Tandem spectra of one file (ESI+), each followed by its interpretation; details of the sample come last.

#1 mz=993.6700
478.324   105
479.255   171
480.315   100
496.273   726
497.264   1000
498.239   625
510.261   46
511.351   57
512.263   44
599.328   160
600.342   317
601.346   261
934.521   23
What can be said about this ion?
Tentative composition C48H101N2O14P2+. The selected precursor is its M+2 isotope peak. RT 7.5 min.

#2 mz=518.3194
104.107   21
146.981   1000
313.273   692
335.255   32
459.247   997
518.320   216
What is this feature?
A weak lead: LPC 16:0, C24H50NO7P, [M+Na]+. RT 7.2 min.
Annotated peaks: 146.981: C2H5NaO4P+; 313.273: C19H37O3+; 459.247: C21H41NaO7P+ (loss of C3H9N); 518.320: C24H50NNaO7P+ (precursor)

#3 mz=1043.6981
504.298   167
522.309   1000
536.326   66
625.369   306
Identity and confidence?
The ion is C52H105N2O14P2+. This scan alone may not settle the call. Some main peaks are unassigned, so the spectrum may be mixed. RT 7.7 min.

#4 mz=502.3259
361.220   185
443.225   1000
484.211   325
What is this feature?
Tentative composition C26H49NO6P+. This scan alone may not settle the call. RT 6.8 min.

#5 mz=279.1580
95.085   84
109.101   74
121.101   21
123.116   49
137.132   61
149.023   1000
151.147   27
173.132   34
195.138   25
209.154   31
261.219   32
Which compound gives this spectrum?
Tentatively Dibutyl phthalate, CCCCOC(=O)c1ccccc1C(=O)OCCCC or a related isomer (C16H22O4, [M+H]+). Class: Benzene and substituted derivatives. RT 6.3 min.
Structure candidates for C16H22O4 [M+H]+, most likely first: 0.51 Dibutyl phthalate, CCCCOC(=O)c1ccccc1C(=O)OCCCC; 0.07 Diisobutyl phthalate, CC(C)COC(=O)c1ccccc1C(=O)OCC(C)C; 0.05 MEHP, CCCCC(CC)COC(=O)c1ccccc1C(=O)O; 0.37 not listed
Annotated peaks: 95.085: C7H11+; 109.101: C8H13+; 123.116: C9H15+; 137.132: C10H17+; 149.023: C8H5O3+

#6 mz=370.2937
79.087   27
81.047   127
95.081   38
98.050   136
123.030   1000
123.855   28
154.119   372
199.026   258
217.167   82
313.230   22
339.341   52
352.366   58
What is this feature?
Tentative composition C21H40NO4+. This scan alone may not settle the call. RT 6.3 min.

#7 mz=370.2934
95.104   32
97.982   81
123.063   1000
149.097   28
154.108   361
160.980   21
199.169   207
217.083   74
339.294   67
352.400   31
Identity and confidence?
Tentative composition C21H40NO4+. This scan alone may not settle the call. Some main peaks are unassigned, so the spectrum may be mixed. RT 6.7 min.

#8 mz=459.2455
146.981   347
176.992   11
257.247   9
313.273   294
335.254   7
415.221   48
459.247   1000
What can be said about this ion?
Tentatively C=COP(=O)(O)OCC(O)COC(=O)CCCCCCCCCCCCCCC or a related isomer (C21H41O7P, [M+Na]+). Class: Glycerophospholipids. RT 7.5 min.
Structure candidates for C21H41O7P [M+Na]+, most likely first: 0.25 C=COP(=O)(O)OCC(O)COC(=O)CCCCCCCCCCCCCCC; 0.10 CCCCCCCCCCCCCCCC(=O)OCC(O)COP1(=O)OCCO1 (in silico); 0.65 not listed
Annotated peaks: 146.981: C2H5NaO4P+; 313.273: C19H37O3+; 415.221: C19H37NaO6P+ (loss of C2H4O); 459.247: C21H41NaO7P+ (precursor)

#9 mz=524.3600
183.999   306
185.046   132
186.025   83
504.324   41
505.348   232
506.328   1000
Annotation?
Tentative composition C26H53NO7P+. The selected precursor is its M+2 isotope peak. RT 7.7 min.

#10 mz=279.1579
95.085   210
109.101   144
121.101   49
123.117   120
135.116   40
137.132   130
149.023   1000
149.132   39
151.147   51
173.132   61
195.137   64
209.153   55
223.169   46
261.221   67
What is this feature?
Likely formula C16H22O4 ([M+H]+, ion C16H23O4+). Class: Benzene and substituted derivatives. RT 7.3 min.
Structure candidates for C16H22O4 [M+H]+, most likely first: 0.30 Dibutyl phthalate, CCCCOC(=O)c1ccccc1C(=O)OCCCC; 0.10 Diisobutyl phthalate, CC(C)COC(=O)c1ccccc1C(=O)OCC(C)C; 0.04 MEHP, CCCCC(CC)COC(=O)c1ccccc1C(=O)O; 0.56 not listed
Annotated peaks: 95.085: C7H11+; 109.101: C8H13+; 121.101: C9H13+; 123.117: C9H15+; 137.132: C10H17+; 149.023: C8H5O3+; 151.147: C11H19+; 173.132: C13H17+; 195.137: C12H19O2+ (loss of C4H4O2); 209.153: C13H21O2+ (loss of C3H2O2); 223.169: C14H23O2+ (loss of C2O2)

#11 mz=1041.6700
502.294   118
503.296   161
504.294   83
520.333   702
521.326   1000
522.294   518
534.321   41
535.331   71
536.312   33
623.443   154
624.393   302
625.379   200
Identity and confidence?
Tentative composition C52H101N2O14P2+. The selected precursor is its M+2 isotope peak. RT 6.8 min.

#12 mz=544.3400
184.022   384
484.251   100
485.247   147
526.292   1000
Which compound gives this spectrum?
Tentative composition C28H51NO7P+. This scan alone may not settle the call. Some main peaks are unassigned, so the spectrum may be mixed. RT 6.8 min.

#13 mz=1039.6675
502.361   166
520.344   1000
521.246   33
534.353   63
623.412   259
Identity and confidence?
Tentative composition C52H101N2O14P2+. This scan alone may not settle the call. Some main peaks are unassigned, so the spectrum may be mixed. RT 6.8 min.

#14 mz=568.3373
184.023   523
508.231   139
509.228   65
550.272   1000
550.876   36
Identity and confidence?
Tentative composition C30H51NO7P+. This scan alone may not settle the call. Some main peaks are unassigned, so the spectrum may be mixed. RT 6.4 min.

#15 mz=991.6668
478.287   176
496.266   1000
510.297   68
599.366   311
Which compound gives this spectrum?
The ion is C48H101N2O14P2+. This scan alone may not settle the call. RT 7.4 min.
Annotated peaks: 599.366: C27H56N2O10P+

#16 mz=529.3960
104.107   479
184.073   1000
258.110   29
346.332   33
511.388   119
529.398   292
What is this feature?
Neutral losses: H2O to 511.388. Candidate ion formulas, none certain: C32H53N2O4+ (score 0.56, explains 89%); C25H58N2O7P+ (score 0.39, explains 96%). The first would be C32H52N2O4 as [M+H]+. If C32H53N2O4+: peaks explained: 511.388 C32H51N2O3+, 104.107 C5H14NO+. RT 7.8 min.

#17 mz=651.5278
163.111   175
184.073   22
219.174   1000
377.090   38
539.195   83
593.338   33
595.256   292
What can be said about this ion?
Small ions: 163.111 C11H15O+. Candidate ion formulas, none certain: C38H71N2O6+ (score 0.11, explains 50%). RT 7.1 min.

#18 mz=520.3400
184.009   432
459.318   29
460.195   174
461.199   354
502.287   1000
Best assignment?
Tentative composition C26H51NO7P+. This scan alone may not settle the call. Some main peaks are unassigned, so the spectrum may be mixed. RT 7.2 min.

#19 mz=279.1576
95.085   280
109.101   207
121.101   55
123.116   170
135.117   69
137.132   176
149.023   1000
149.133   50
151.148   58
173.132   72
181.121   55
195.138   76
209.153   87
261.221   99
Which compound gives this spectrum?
Likely formula C16H22O4 ([M+H]+, ion C16H23O4+). Class: Benzene and substituted derivatives. RT 7.6 min.
Structure candidates for C16H22O4 [M+H]+, most likely first: 0.30 Dibutyl phthalate, CCCCOC(=O)c1ccccc1C(=O)OCCCC; 0.10 Diisobutyl phthalate, CC(C)COC(=O)c1ccccc1C(=O)OCC(C)C; 0.04 MEHP, CCCCC(CC)COC(=O)c1ccccc1C(=O)O; 0.56 not listed
Annotated peaks: 95.085: C7H11+; 109.101: C8H13+; 121.101: C9H13+; 123.116: C9H15+; 135.117: C10H15+; 137.132: C10H17+; 149.023: C8H5O3+; 149.133: C11H17+; 151.148: C11H19+; 173.132: C13H17+; 181.121: C11H17O2+ (loss of C5H6O2); 195.138: C12H19O2+ (loss of C4H4O2); 209.153: C13H21O2+ (loss of C3H2O2)

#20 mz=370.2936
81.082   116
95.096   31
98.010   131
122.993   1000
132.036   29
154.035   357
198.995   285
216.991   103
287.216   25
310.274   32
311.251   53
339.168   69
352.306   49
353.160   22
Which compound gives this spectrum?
Tentative composition C21H40NO4+. Some main peaks are unassigned, so the spectrum may be mixed. RT 7.0 min.

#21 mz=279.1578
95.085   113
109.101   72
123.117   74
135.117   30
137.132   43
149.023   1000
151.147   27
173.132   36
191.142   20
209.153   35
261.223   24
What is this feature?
Tentatively Dibutyl phthalate, CCCCOC(=O)c1ccccc1C(=O)OCCCC or a related isomer (C16H22O4, [M+H]+). Class: Benzene and substituted derivatives. RT 7.0 min.
Structure candidates for C16H22O4 [M+H]+, most likely first: 0.50 Dibutyl phthalate, CCCCOC(=O)c1ccccc1C(=O)OCCCC; 0.07 Diisobutyl phthalate, CC(C)COC(=O)c1ccccc1C(=O)OCC(C)C; 0.05 MEHP, CCCCC(CC)COC(=O)c1ccccc1C(=O)O; 0.38 not listed
Annotated peaks: 95.085: C7H11+; 109.101: C8H13+; 123.117: C9H15+; 137.132: C10H17+; 149.023: C8H5O3+

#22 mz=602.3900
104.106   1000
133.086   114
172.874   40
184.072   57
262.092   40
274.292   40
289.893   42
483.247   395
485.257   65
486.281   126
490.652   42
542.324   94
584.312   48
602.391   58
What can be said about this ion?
Small ions: 133.086 C6H13O3+, 104.106 C5H14NO+. RT 6.7 min.

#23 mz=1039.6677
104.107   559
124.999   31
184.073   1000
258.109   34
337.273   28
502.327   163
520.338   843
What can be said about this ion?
Tentative composition C52H101N2O14P2+. Class: Glycerophospholipids. RT 6.9 min.
Annotated peaks: 104.107: C5H14NO+; 184.073: C5H15NO4P+; 502.327: C26H49NO6P+

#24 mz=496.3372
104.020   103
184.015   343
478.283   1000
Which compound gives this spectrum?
Tentative composition C24H51NO7P+. May be an in-source fragment. Some main peaks are unassigned, so the spectrum may be mixed. RT 7.6 min.

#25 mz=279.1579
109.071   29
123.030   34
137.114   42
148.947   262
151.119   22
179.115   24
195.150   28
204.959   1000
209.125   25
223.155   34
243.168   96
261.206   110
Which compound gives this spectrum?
The ion is C16H23O4+. This scan alone may not settle the call. Some main peaks are unassigned, so the spectrum may be mixed. RT 7.3 min.

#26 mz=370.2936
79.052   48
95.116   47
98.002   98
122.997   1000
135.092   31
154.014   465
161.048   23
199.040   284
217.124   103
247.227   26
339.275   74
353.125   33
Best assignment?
Tentative composition C21H40NO4+. This scan alone may not settle the call. RT 6.6 min.

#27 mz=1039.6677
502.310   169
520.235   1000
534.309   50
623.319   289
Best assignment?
Tentative composition C52H101N2O14P2+. This scan alone may not settle the call. Some main peaks are unassigned, so the spectrum may be mixed. RT 6.9 min.

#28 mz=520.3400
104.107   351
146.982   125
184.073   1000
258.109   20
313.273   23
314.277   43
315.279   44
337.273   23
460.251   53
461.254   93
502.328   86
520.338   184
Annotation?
A weak lead: LPC 18:2, C26H50NO7P, [M+H]+. RT 7.2 min.
Annotated peaks: 104.107: C5H14NO+; 184.073: C5H15NO4P+; 502.328: C26H49NO6P+ (loss of H2O); 520.338: C26H51NO7P+ (precursor)

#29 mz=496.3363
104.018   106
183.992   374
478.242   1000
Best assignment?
Tentative composition C24H51NO7P+. Some main peaks are unassigned, so the spectrum may be mixed. RT 7.5 min.

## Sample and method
Sample origin: Homo sapiens
MS platform: LTQ Velos ETD
Material: blood plasma
Method: LC-MS/MS lipidomics, positive mode
Clinical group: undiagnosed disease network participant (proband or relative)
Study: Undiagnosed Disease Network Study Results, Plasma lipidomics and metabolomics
